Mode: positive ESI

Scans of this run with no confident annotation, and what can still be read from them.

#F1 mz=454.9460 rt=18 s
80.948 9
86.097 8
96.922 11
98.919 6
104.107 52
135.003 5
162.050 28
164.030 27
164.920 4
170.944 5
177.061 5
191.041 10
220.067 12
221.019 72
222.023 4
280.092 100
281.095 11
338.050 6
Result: Small ions: 104.107 C5H14NO+, 86.097 C5H12N+. Commonly read as 104.107 (choline), though other structures fit.

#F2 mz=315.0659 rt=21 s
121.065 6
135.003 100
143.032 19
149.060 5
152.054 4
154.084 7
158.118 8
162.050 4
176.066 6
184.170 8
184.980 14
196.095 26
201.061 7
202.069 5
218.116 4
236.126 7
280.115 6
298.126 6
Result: Mass differences fit C6H12O6 to 135.003. Small ions: 121.065 C8H9O+.

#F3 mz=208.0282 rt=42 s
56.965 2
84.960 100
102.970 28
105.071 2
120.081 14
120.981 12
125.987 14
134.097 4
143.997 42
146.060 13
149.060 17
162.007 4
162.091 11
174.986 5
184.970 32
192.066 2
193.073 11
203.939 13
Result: Likely inorganic or metal-containing ion. Confidence 0.80.

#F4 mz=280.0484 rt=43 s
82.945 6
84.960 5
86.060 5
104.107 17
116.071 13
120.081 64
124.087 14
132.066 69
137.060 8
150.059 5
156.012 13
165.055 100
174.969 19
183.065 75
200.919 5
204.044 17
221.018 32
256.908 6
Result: Small ions: 132.066 C5H10NO3+, 120.081 C8H10N+, 116.071 C5H10NO2+. Commonly read as 120.081 (phenylalanine immonium), though other structures fit.

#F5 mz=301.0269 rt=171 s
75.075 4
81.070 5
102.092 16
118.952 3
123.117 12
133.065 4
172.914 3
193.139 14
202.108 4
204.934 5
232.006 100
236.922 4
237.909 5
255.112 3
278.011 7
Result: Unknown.

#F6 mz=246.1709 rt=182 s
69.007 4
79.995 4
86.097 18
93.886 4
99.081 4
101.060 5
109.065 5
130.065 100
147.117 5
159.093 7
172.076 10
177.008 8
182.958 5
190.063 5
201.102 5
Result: Ranked ion formulas (unconfirmed): C12H24NO4+ (52% of fragment height). Under C12H24NO4+: peaks explained: 147.117 C11H15+, 130.065 C9H8N+, 109.065 C7H9O+, 101.060 C5H9O2+, 99.081 C6H11O+, 86.097 C5H12N+.

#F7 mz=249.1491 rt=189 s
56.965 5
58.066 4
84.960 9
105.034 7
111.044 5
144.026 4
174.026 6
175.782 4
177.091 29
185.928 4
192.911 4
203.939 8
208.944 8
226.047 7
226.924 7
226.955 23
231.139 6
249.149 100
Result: The ion is C15H21O3+. This scan alone may not settle the call.

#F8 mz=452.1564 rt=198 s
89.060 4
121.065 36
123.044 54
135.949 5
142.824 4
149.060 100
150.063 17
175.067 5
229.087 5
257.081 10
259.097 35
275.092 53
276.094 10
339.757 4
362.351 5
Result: Best ion formula, uncertain: C21H26NO10+. Confidence 0.76.
Assigned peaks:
275.092: C15H15O5+ loss of C6H11NO5
259.097: C15H15O4+ loss of C6H11NO6
257.081: C15H13O4+ loss of C6H13NO6
229.087: C14H13O3+
149.060: C9H9O2+
123.044: C7H7O2+
121.065: C8H9O+
89.060: C4H9O2+

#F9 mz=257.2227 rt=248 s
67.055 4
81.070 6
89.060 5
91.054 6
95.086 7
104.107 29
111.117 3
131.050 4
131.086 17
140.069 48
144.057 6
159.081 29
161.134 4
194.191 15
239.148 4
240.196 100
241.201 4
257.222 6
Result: Best ion formula, uncertain: C14H29N2O2+. Confidence 0.78.
Assigned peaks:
257.222: precursor
240.196: C14H26NO2+ loss of NH3
194.191: C13H24N+ loss of CH5NO2
131.086: C10H11+ loss of C4H18N2O2
104.107: C5H14NO+ loss of C9H15NO
95.086: C7H11+ loss of C7H18N2O2
91.054: C7H7+ loss of C7H22N2O2
81.070: C6H9+ loss of C8H20N2O2
67.055: C5H7+ loss of C9H22N2O2

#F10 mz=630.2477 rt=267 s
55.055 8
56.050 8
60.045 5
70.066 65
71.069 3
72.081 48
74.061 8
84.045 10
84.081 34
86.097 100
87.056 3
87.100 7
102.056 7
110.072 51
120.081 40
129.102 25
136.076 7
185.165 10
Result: Small ions: 136.076 C8H10NO+, 129.102 C6H13N2O+, 120.081 C8H10N+, 110.072 C5H8N3+, 102.056 C4H8NO2+, 86.097 C5H12N+, 84.081 C5H10N+, 84.045 C4H6NO+, 74.061 C3H8NO+, 72.081 C4H10N+, 70.066 C4H8N+, 56.050 C3H6N+, 55.055 C4H7+. Commonly read as 120.081 (phenylalanine immonium), 110.072 (histidine immonium), 86.097 (leucine or isoleucine immonium), though other structures fit. Ranked ion formulas (unconfirmed): C22H40N5O16+ (94% of fragment height).

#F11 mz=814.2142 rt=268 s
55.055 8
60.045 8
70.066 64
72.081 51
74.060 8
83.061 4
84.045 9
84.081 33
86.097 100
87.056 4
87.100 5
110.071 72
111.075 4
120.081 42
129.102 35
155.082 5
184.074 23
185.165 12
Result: Small ions: 129.102 C6H13N2O+, 120.081 C8H10N+, 110.071 C5H8N3+, 86.097 C5H12N+, 84.081 C5H10N+, 84.045 C4H6NO+, 74.060 C3H8NO+, 72.081 C4H10N+, 70.066 C4H8N+, 60.045 C2H6NO+, 55.055 C4H7+. Commonly read as 120.081 (phenylalanine immonium), 110.071 (histidine immonium), 84.081 (lysine or pipecolate immonium), though other structures fit.

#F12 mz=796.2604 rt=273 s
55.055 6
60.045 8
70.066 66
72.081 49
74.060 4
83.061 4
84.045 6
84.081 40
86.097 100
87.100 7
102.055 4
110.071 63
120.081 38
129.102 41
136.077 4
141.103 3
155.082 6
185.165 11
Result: Small ions: 129.102 C6H13N2O+, 120.081 C8H10N+, 110.071 C5H8N3+, 86.097 C5H12N+, 84.081 C5H10N+, 84.045 C4H6NO+, 72.081 C4H10N+, 70.066 C4H8N+, 60.045 C2H6NO+, 55.055 C4H7+. Commonly read as 120.081 (phenylalanine immonium), 110.071 (histidine immonium), 86.097 (leucine or isoleucine immonium), though other structures fit.

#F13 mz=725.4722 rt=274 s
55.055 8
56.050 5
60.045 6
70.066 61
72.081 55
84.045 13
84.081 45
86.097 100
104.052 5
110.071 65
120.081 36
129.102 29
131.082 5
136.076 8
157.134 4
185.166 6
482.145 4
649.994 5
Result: Small ions: 129.102 C6H13N2O+, 120.081 C8H10N+, 110.071 C5H8N3+, 86.097 C5H12N+, 84.081 C5H10N+, 84.045 C4H6NO+, 72.081 C4H10N+, 70.066 C4H8N+, 60.045 C2H6NO+, 56.050 C3H6N+, 55.055 C4H7+. Commonly read as 120.081 (phenylalanine immonium), 110.071 (histidine immonium), 86.097 (leucine or isoleucine immonium), though other structures fit.

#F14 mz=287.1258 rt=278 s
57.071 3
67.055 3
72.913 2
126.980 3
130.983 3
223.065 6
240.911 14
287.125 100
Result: Small ions: 67.055 C5H7+, 57.071 C4H9+.

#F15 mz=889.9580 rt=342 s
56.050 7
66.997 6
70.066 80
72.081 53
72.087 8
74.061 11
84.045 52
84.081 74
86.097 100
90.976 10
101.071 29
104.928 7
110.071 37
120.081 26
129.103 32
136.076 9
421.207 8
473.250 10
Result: Small ions: 136.076 C8H10NO+, 129.103 C6H13N2O+, 120.081 C8H10N+, 110.071 C5H8N3+, 101.071 C4H9N2O+, 86.097 C5H12N+, 84.081 C5H10N+, 84.045 C4H6NO+, 74.061 C3H8NO+, 72.081 C4H10N+, 70.066 C4H8N+, 56.050 C3H6N+. Commonly read as 120.081 (phenylalanine immonium), 110.071 (histidine immonium), 86.097 (leucine or isoleucine immonium), though other structures fit.

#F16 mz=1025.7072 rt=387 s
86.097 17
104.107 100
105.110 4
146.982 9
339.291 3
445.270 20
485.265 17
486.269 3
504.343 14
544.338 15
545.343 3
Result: Small ions: 104.107 C5H14NO+, 86.097 C5H12N+. Commonly read as 104.107 (choline), 86.097 (leucine or isoleucine immonium), though other structures fit.

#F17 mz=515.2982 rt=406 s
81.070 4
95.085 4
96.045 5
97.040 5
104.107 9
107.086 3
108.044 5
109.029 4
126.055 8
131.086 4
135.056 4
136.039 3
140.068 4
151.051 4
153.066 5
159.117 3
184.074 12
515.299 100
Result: Small ions: 159.117 C12H15+, 153.066 C7H9N2O2+, 131.086 C10H11+, 126.055 C6H8NO2+, 109.029 C6H5O2+, 107.086 C8H11+, 104.107 C5H14NO+, 97.040 C4H5N2O+, 96.045 C5H6NO+, 95.085 C7H11+, 81.070 C6H9+. Commonly read as 104.107 (choline), though other structures fit.

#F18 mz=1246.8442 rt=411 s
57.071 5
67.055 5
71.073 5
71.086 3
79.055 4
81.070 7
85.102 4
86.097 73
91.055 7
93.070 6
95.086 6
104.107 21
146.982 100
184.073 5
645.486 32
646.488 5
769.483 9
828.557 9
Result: Small ions: 104.107 C5H14NO+, 95.086 C7H11+, 93.070 C7H9+, 91.055 C7H7+, 86.097 C5H12N+, 81.070 C6H9+, 67.055 C5H7+. Commonly read as 104.107 (choline), though other structures fit.

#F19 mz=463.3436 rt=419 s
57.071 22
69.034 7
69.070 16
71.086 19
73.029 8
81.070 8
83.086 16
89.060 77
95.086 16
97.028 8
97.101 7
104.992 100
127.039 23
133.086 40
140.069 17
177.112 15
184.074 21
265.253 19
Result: Small ions: 127.039 C6H7O3+, 97.101 C7H13+, 97.028 C5H5O2+, 95.086 C7H11+, 89.060 C4H9O2+, 83.086 C6H11+, 81.070 C6H9+, 73.029 C3H5O2+, 71.086 C5H11+, 69.070 C5H9+, 69.034 C4H5O+, 57.071 C4H9+. Commonly read as 89.060 (polyethylene glycol unit), though other structures fit.

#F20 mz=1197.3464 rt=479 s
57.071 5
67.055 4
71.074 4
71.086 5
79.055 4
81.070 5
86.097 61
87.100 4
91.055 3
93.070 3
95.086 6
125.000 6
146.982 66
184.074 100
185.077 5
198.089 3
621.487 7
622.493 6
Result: Small ions: 95.086 C7H11+, 86.097 C5H12N+, 81.070 C6H9+.

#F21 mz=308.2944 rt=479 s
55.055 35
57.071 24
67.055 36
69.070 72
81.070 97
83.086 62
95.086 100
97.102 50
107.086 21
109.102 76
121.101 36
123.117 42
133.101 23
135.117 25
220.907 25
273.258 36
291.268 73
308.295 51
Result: A weak lead: FA 20:2 amide, C20H37NO, [M+H]+. Confidence 0.59.
Assigned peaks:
308.295: precursor
291.268: C20H35O+ loss of NH3
273.258: C20H33+ loss of H2O + NH3
135.117: C10H15+ loss of C10H23NO
133.101: C10H13+ loss of C10H25NO
123.117: C9H15+ loss of C11H23NO
121.101: C9H13+ loss of C11H25NO
109.102: C8H13+ loss of C12H25NO
107.086: C8H11+
97.102: C7H13+
95.086: C7H11+
83.086: C6H11+
81.070: C6H9+
69.070: C5H9+
67.055: C5H7+
57.071: C4H9+
55.055: C4H7+

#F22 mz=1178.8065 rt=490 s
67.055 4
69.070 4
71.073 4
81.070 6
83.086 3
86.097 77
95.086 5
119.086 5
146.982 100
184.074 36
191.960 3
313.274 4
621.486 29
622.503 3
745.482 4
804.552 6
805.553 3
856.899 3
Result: Small ions: 95.086 C7H11+, 86.097 C5H12N+, 81.070 C6H9+.

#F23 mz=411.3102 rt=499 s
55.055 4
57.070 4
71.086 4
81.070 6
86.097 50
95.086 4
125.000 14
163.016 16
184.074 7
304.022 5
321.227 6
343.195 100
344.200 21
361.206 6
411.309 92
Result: Small ions: 86.097 C5H12N+, 81.070 C6H9+.

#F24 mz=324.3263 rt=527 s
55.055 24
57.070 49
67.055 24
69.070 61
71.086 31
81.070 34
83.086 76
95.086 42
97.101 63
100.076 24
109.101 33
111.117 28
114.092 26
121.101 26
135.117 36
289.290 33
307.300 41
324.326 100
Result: Probably FA 21:1 amide, C21H41NO, as [M+H]+. Confidence 0.75.
Assigned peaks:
324.326: precursor
307.300: C21H39O+ loss of NH3
289.290: C21H37+ loss of H2O + NH3
135.117: C10H15+ loss of C11H27NO
121.101: C9H13+
114.092: C6H12NO+
111.117: C8H15+
109.101: C8H13+
100.076: C5H10NO+
97.101: C7H13+
95.086: C7H11+
83.086: C6H11+
81.070: C6H9+
71.086: C5H11+
69.070: C5H9+
67.055: C5H7+
57.070: C4H9+
55.055: C4H7+

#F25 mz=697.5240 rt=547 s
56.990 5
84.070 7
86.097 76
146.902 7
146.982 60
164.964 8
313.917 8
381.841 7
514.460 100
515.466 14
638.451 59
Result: Ion C37H75N2NaO6P+, likely [M+Na]+ of C37H75N2O6P; structure open. Confidence 0.90.
Assigned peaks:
638.451: C34H66NNaO6P+ loss of C3H9N
514.460: C32H61NNaO2+ loss of C5H14NO4P
146.982: C2H5NaO4P+
86.097: C5H12N+

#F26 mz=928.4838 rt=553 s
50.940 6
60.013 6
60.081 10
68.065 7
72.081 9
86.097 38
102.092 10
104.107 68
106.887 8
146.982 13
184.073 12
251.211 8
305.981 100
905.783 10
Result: Small ions: 104.107 C5H14NO+, 102.092 C5H12NO+, 86.097 C5H12N+, 72.081 C4H10N+, 60.081 C3H10N+. Commonly read as 104.107 (choline), though other structures fit.
